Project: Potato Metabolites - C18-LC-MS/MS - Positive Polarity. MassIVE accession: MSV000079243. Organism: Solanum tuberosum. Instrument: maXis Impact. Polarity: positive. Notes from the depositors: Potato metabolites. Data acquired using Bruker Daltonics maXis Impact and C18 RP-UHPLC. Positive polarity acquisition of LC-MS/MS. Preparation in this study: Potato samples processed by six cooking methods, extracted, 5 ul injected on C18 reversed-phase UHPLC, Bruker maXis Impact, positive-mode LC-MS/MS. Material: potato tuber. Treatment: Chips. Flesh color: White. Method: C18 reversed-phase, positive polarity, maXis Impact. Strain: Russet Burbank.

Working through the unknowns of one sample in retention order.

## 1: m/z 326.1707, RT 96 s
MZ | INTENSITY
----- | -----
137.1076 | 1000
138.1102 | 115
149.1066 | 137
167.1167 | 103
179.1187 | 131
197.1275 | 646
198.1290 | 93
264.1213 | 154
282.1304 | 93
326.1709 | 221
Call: Precursor loses C5H7NO3 to 197.1275. Candidate ion formulas, none certain: C15H24N3O5+ 0.82. The first would be C15H23N3O5 as [M+H]+. Assuming C15H24N3O5+: assigned ions: 264.1213 C14H18NO4+, 197.1275 C10H17N2O2+, 179.1187 C10H15N2O+, 167.1167 C9H15N2O+, 149.1066 C9H13N2+, 137.1076 C8H13N2+. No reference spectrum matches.

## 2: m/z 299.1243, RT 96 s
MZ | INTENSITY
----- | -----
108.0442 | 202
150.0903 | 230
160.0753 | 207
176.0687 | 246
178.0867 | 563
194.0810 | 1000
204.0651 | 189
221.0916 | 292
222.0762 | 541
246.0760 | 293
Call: Ion formula probably C13H19N2O6+.
Peak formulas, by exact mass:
- 108.0442: C6H6NO+
- 150.0903: C9H12NO+
- 160.0753: C10H10NO+
- 178.0867: C10H12NO2+
- 194.0810: C10H12NO3+
- 204.0651: C11H10NO3+
- 221.0916: C11H13N2O3+
- 222.0762: C11H12NO4+
- 246.0760: C13H12NO4+

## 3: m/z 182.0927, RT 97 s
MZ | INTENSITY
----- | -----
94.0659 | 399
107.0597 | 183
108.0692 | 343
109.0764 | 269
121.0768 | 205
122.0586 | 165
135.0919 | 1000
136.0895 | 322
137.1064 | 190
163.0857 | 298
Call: Ion formula C8H12N3O2+; adduct and structure open. This scan alone may not settle the call.

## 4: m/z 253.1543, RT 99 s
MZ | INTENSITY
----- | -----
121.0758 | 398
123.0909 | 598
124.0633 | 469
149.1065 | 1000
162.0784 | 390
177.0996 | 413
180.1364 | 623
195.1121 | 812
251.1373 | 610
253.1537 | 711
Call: Ion formula probably C13H21N2O3+. This scan alone may not settle the call.
Peak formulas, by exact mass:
- 121.0758: C7H9N2+
- 123.0909: C7H11N2+
- 124.0633: C6H8N2O+•
- 149.1065: C9H13N2+
- 162.0784: C9H10N2O+•
- 195.1121: C10H15N2O2+
- 253.1537: C13H21N2O3+ (precursor)
Chance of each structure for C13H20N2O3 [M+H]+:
- N-(4-aminobutyl)-3-(3,4-dihydroxyphenyl)propanimidic acid, NCCCCNC(=O)CCc1ccc(O)c(O)c1: 0.12
- something else: 0.88

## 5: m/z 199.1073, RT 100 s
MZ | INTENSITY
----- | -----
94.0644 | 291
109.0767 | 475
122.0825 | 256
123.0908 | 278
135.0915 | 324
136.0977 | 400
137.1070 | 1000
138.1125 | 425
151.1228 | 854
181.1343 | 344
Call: Ion C9H15N2O3+, likely [M+H]+ of C9H14N2O3; structure open.
Peak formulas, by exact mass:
- 94.0644: C6H8N+
- 109.0767: C6H9N2+
- 122.0825: C7H10N2+•
- 123.0908: C7H11N2+
- 137.1070: C8H13N2+

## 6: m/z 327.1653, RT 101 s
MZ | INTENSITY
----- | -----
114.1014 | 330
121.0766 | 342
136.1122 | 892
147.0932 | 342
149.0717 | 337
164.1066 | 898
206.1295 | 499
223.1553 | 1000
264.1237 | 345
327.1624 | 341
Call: By mass alone: 136.1122 C9H14N+, 114.1014 C5H12N3+. Formula: undetermined. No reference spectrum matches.

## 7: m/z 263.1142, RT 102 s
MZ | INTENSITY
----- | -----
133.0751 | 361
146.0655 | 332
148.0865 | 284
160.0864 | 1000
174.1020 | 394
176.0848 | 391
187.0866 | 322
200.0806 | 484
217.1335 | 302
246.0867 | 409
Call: Ion formula probably C12H15N4O3+.
Peak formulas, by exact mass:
- 133.0751: C8H9N2+
- 148.0865: C8H10N3+
- 160.0864: C9H10N3+
- 174.1020: C10H12N3+
- 187.0866: C11H11N2O+
- 200.0806: C11H10N3O+
- 246.0867: C12H12N3O3+
Chance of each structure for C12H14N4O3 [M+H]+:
- NC(Cc1c[nH]c2ncccc12)C(=O)NCC(=O)O (in silico): 0.10
- NC(Cc1[nH]nc2ccccc12)C(=O)NCC(=O)O (in silico): 0.03
- something else: 0.87

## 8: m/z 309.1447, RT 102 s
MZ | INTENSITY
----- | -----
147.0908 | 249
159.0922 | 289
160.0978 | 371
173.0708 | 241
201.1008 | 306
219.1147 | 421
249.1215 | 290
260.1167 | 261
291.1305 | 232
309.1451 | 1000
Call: Ion C15H21N2O5+, likely [M+H]+ of C15H20N2O5; structure open.
Peak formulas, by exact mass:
- 159.0922: C10H11N2+
- 160.0978: C7H14NO3+
- 173.0708: C10H9N2O+
- 201.1008: C12H13N2O+
- 249.1215: C13H17N2O3+
- 260.1167: C14H16N2O3+•
- 309.1451: C15H21N2O5+ (precursor)
